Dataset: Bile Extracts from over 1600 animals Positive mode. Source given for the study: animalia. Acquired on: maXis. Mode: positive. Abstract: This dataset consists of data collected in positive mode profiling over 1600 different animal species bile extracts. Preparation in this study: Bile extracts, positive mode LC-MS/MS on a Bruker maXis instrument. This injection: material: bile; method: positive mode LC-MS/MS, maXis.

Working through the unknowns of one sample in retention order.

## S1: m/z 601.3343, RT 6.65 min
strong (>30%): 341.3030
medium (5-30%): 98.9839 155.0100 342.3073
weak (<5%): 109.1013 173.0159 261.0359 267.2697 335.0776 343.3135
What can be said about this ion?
Likely the lipid LPI 18:0 (C27H53O12P, [M+H]+).
Fragment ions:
  98.9839 = H4O4P+
  155.0100 = C3H8O5P+
  341.3030 = C21H41O3+

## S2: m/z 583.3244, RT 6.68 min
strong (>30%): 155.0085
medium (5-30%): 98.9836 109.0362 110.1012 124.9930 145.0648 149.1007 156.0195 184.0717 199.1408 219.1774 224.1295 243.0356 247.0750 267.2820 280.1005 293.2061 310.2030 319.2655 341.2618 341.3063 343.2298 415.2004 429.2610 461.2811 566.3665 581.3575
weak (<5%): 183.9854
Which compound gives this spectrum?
Best ion formula, uncertain: C27H52O11P+. This scan alone may not settle the call. Some main peaks are unassigned, so the spectrum may be mixed.

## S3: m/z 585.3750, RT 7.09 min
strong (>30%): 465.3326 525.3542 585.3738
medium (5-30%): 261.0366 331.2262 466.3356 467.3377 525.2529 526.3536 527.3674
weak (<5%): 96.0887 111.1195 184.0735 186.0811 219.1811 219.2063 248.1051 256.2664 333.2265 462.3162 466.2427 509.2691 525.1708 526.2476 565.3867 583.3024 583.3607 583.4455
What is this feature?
Ion C33H54NaO7+, likely [M+Na]+ of C33H54O7; structure open. Likely class: Steroids and steroid derivatives.
Fragment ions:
  333.2265 = C17H33O6+
  525.3542 = C31H50NaO5+ (loss of C2H4O2)
  585.3738 = C33H54NaO7+ (precursor)

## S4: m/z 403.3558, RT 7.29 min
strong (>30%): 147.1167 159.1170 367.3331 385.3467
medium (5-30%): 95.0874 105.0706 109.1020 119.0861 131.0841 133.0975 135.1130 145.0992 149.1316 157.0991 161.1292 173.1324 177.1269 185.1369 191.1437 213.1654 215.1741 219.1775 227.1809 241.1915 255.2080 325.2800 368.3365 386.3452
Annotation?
Ion C27H47O2+, likely [M+H]+ of C27H46O2; structure open. Likely class: Steroids and steroid derivatives.
Fragment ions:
  105.0706 = C8H9+
  109.1020 = C8H13+
  119.0861 = C9H11+
  131.0841 = C10H11+
  147.1167 = C11H15+
  149.1316 = C11H17+
  159.1170 = C12H15+
  173.1324 = C13H17+
  177.1269 = C12H17O+
  191.1437 = C13H19O+
  367.3331 = C27H43+ (loss of 2 H2O)
  385.3467 = C27H45O+ (loss of H2O)
Chance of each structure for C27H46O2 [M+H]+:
  CC(C)CCCC(C)C1CCC2C3CC4OC45CC(O)CCC5(C)C3CCC12C (14%)
  4beta-hydroxy-cholesterol (LMST01010014), CC(C)CCCC(C)C1CCC2C3CC=C4C(O)C(O)CCC4(C)C3CCC12C (11%)
  CC(C)CCCC(C)C1CCC2C3CC(O)C4(C)CC(O)CCC4=C3CCC12C (8%)
  5Alpha-Cholestan-3Beta-Ol-6-One, CC(C)CCCC(C)C1CCC2C3CC(=O)C4CC(O)CCC4(C)C3CCC12C (6%)
  CC(C)CCCC(C)C1CCC2C3CC=C4CC(O)CCC4(C)C3C(O)CC12C (5%)
  other (56%)

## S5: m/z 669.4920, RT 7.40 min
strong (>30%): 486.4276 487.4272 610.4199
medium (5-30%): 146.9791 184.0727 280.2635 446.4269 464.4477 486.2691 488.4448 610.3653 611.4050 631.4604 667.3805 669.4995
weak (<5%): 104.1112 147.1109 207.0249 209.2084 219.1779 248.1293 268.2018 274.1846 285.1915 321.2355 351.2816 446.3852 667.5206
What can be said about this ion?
Likely the lipid SM 30:1;O2 (C35H71N2O6P, [M+Na]+).
Fragment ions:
  280.2635 = C18H34NO+
  464.4477 = C30H58NO2+
  610.4199 = C32H62NNaO6P+ (loss of C3H9N)
  669.4995 = C35H71N2NaO6P+ (precursor)

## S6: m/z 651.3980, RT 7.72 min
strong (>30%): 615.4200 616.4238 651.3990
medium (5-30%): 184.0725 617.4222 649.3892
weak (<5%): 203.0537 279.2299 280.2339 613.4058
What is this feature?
Ion C35H61ClNaO7+, likely [M+Na]+ of C35H61ClO7; structure open.
Fragment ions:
  615.4200 = C35H60NaO7+ (loss of HCl)
  651.3990 = C35H61ClNaO7+ (precursor)
Chance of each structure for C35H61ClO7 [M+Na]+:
  CCC(CCC(C)C1CCC2C3CC(Cl)C4(O)CC(OC5OC(CO)C(O)C(O)C5O)CCC4(C)C3CCC12C)C(C)C (46%)
  other (54%)

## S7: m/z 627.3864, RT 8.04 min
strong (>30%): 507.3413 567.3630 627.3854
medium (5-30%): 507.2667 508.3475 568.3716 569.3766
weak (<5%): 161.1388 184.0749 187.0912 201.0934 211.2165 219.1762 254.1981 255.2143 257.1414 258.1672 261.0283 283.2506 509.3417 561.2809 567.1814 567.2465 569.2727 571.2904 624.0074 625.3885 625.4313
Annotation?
Best ion formula, uncertain: C35H56NaO8+.
Fragment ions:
  567.3630 = C33H52NaO6+ (loss of C2H4O2)
  627.3854 = C35H56NaO8+ (precursor)

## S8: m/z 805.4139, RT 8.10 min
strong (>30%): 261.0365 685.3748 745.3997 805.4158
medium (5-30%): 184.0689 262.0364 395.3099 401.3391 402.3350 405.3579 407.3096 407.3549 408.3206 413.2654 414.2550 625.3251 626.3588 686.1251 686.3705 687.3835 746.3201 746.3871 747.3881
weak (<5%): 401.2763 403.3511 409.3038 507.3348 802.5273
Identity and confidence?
Best ion formula, uncertain: C44H62NaO12+.
Fragment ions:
  395.3099 = C22H44NaO4+
  403.3511 = C25H48NaO2+
  405.3579 = C23H49O5+
  407.3096 = C23H44NaO4+
  409.3038 = C26H42NaO2+
  805.4158 = C44H62NaO12+ (precursor)

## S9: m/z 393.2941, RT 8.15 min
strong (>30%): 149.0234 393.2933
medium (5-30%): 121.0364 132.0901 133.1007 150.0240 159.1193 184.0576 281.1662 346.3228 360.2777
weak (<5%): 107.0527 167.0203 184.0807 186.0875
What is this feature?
Ion C22H42NaO4+, likely [M+Na]+ of C22H42O4; structure open.

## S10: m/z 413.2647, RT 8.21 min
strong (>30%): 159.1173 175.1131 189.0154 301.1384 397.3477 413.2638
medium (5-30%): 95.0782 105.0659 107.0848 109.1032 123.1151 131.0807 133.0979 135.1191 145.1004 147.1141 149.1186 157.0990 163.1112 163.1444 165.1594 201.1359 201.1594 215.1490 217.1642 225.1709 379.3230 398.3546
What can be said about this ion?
Tentatively Dioctyl Phthalate, CCCCCCCCOC(=O)c1ccccc1C(=O)OCCCCCCCC or a related isomer (C24H38O4, [M+Na]+). Likely class: Benzene and substituted derivatives. This scan alone may not settle the call.
Fragment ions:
  107.0848 = C8H11+
  145.1004 = C11H13+
  159.1173 = C12H15+
  163.1112 = C11H15O+
  189.0154 = C8H6NaO4+
  301.1384 = C16H22NaO4+ (loss of C8H16)
  413.2638 = C24H38NaO4+ (precursor)
Chance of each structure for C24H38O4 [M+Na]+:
  Dioctyl Phthalate, CCCCCCCCOC(=O)c1ccccc1C(=O)OCCCCCCCC (54%)
  Diisooctyl phthalate, CC(C)CCCCCOC(=O)c1ccccc1C(=O)OCCCCCC(C)C (8%)
  other (38%)

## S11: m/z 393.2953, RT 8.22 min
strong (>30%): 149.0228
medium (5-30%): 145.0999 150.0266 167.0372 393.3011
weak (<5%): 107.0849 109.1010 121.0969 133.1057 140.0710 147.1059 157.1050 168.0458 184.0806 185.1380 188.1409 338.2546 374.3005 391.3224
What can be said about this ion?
Best ion formula, uncertain: C22H42NaO4+. This scan alone may not settle the call.

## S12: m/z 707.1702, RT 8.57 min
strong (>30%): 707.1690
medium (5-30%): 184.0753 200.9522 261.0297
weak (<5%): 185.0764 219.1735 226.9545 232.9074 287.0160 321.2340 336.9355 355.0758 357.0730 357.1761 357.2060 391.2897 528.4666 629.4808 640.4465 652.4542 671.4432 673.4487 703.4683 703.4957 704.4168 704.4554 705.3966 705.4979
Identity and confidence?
Reads as siloxane background ion. This scan alone may not settle the call.

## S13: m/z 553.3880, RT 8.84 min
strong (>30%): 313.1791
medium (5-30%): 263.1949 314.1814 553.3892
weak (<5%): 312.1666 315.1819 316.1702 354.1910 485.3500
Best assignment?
Ion C30H58NaO5S+, likely [M+Na]+ of C30H58O5S; structure open.
Fragment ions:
  313.1791 = C15H30NaO3S+
  553.3892 = C30H58NaO5S+ (precursor)
Chance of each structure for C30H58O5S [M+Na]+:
  Didodecyl 3,3'-sulphinylbispropionate, CCCCCCCCCCCCOC(=O)CC[S+]([O-])CCC(=O)OCCCCCCCCCCCC (37%)
  other (63%)

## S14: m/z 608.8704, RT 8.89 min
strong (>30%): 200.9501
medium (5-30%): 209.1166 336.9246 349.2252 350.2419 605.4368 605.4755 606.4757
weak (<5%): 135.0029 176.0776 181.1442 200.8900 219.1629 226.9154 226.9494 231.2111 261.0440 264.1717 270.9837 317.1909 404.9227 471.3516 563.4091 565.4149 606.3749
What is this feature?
Reads as inorganic or metal-containing ion. This scan alone may not settle the call.

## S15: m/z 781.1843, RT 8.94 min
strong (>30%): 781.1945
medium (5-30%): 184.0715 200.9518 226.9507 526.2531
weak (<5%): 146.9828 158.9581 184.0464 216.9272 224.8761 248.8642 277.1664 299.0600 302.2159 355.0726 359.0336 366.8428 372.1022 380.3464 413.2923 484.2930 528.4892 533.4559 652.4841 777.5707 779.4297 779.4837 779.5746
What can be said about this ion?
Reads as siloxane background ion. This scan alone may not settle the call.

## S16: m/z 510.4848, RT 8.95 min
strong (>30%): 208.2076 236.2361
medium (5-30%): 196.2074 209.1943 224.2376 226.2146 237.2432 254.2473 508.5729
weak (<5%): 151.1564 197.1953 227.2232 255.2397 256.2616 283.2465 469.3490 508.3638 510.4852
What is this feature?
Tentatively the lipid Cer 32:1;O2 (C32H63NO3, [M+H]+). This scan alone may not settle the call.
Fragment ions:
  224.2376 = C15H30N+
  226.2146 = C14H28NO+
  236.2361 = C16H30N+
  254.2473 = C16H32NO+
  510.4852 = C32H64NO3+ (precursor)

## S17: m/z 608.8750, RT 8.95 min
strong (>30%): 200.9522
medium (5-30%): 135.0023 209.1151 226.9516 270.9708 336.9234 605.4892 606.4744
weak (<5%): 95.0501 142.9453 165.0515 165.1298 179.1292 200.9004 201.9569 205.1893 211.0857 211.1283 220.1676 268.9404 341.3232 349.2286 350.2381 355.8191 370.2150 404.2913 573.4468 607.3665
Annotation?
Reads as inorganic or metal-containing ion.

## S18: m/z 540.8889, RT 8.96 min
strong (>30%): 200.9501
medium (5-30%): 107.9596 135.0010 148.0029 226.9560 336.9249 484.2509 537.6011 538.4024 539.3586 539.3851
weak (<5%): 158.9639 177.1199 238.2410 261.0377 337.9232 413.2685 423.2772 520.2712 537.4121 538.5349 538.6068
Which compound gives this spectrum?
Reads as inorganic or metal-containing ion. This scan alone may not settle the call.

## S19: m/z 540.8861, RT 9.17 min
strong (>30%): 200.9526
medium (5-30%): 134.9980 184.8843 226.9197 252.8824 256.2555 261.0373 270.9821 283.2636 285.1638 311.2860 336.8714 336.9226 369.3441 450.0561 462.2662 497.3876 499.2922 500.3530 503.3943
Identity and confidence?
Reads as inorganic or metal-containing ion. This scan alone may not settle the call.
